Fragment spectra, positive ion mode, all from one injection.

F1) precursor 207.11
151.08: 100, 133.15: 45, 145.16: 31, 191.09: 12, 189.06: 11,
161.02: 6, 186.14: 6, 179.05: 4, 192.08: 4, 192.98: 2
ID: Tentative composition C11H15N2O2+. Another ion of the same compound would help confirm this. Retention time: 894 s. CE 35.

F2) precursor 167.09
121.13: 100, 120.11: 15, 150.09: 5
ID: Tentative composition C9H12NO2+. The selected precursor is its M+1 isotope peak. The spectrum may be mixed. Retention time: 894 s. CE 35.

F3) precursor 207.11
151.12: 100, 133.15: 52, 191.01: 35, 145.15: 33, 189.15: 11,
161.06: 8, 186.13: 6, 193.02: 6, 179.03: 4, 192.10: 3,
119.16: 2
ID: Tentative composition C11H15N2O2+. Another ion of the same compound would help confirm this. Retention time: 895 s. CE 35.

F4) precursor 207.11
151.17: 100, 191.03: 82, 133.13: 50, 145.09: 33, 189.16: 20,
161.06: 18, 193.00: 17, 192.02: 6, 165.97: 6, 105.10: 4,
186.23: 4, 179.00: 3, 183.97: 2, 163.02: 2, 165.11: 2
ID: Tentative composition C11H15N2O2+. Another ion of the same compound would help confirm this. Retention time: 897 s. CE 35.

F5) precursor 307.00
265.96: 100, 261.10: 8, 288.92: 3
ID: Likely inorganic or metal-containing ion. Retention time: 897 s. CE 35.

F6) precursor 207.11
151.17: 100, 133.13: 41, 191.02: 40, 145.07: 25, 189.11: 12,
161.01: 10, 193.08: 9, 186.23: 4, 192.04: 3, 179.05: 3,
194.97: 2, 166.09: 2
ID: Tentative composition C11H15N2O2+. Another ion of the same compound would help confirm this. Retention time: 899 s. CE 35.

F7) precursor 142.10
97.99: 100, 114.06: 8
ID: Tentative composition C6H12N3O+. A better scan would help confirm this. The spectrum may be mixed. Retention time: 901 s. CE 35.

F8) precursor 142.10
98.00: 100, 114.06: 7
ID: Tentative composition C6H12N3O+. A better scan would help confirm this. Retention time: 902 s. CE 35.

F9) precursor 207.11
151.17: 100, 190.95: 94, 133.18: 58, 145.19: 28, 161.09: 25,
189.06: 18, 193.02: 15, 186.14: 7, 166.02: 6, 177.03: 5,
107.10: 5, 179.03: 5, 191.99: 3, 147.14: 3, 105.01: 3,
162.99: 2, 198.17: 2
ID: Tentative composition C11H15N2O2+. Another ion of the same compound would help confirm this. Retention time: 903 s. CE 35.

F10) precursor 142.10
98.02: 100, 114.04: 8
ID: Tentative composition C6H12N3O+. A better scan would help confirm this. Retention time: 907 s. CE 35.

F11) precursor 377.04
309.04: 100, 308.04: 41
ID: Likely inorganic or metal-containing ion. A better scan would help confirm this. Retention time: 907 s. CE 35.

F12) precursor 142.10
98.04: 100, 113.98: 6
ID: Tentative composition C6H12N3O+. A better scan would help confirm this. Retention time: 910 s. CE 35.

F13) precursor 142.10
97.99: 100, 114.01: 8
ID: Tentative composition C6H12N3O+. A better scan would help confirm this. Retention time: 912 s. CE 35.

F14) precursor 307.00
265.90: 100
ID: Likely inorganic or metal-containing ion. Retention time: 914 s. CE 35.

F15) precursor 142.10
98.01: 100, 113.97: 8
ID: Ion formula C6H12N3O+; adduct and structure open. A better scan would help confirm this. Retention time: 914 s. CE 35.

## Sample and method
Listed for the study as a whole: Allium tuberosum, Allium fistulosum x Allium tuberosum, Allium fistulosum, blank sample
Instrument: LTQ-FT (Thermo Fisher Scientific)
Run details: tissue: leaf; cultivar: Nissatonegi; organism: Allium fistulosum
Study: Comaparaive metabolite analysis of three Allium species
